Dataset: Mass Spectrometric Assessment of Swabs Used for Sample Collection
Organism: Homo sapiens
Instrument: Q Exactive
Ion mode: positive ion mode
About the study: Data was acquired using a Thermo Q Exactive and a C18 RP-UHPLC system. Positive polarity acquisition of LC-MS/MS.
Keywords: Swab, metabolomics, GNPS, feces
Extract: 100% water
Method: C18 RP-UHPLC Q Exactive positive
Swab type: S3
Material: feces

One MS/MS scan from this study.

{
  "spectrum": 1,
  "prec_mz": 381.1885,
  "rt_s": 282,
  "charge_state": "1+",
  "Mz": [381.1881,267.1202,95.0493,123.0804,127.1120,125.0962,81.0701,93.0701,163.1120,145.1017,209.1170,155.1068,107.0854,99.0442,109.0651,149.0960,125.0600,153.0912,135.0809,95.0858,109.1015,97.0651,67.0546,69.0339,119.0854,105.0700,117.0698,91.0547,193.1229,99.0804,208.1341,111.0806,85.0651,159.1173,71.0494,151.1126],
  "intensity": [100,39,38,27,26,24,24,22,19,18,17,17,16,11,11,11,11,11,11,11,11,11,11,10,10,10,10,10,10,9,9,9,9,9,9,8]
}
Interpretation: Likely formula C18H30O7 ([M+Na]+, ion C18H30NaO7+). This scan alone may not settle the call. Estimated probability 0.91.
